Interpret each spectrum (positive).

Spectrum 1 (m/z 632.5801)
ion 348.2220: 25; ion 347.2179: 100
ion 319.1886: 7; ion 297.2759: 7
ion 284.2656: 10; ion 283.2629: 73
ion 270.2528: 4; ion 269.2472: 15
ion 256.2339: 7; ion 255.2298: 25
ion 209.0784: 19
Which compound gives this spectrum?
Best ion formula, uncertain: C37H78NO6+. A better scan would help confirm this. Some main peaks are unassigned, so the spectrum may be mixed. RT = 593 s

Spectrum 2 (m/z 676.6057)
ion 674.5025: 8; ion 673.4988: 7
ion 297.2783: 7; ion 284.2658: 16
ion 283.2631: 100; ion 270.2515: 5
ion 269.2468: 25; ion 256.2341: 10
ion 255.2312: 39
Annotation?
Ranked ion formulas (unconfirmed): C39H82NO7+ (61% of fragment height). RT = 580 s

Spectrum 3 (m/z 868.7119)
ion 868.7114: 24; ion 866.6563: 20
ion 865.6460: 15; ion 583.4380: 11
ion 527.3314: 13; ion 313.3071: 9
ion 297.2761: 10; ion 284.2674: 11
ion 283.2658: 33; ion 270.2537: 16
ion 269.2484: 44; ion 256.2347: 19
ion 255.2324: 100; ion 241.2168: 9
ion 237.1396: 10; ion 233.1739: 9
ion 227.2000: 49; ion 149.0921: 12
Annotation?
Low-mass fragments fit 149.0921 C5H13N2O3+. RT = 586 s

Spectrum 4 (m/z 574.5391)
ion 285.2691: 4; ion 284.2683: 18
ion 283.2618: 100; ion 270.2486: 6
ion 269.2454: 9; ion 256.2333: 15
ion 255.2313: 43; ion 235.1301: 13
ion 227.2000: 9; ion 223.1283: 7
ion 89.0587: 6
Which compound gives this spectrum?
Low-mass fragments fit 89.0587 C4H9O2+. Ranked ion formulas (unconfirmed): C34H72NO5+ (37% of fragment height). RT = 577 s

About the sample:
Source: Homo sapiens
Acquired on: maXis
Preparation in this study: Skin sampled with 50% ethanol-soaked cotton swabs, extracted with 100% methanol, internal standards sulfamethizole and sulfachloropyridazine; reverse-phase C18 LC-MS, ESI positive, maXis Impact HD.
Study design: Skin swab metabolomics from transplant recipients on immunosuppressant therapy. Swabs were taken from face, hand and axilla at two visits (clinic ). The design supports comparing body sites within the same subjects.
Time: clinic visit
Material: face skin swab
Method: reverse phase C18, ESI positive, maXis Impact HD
Clinical group: transplant recipients, chronic illness
Extract: methanol 100%
Side: Right
Treatment: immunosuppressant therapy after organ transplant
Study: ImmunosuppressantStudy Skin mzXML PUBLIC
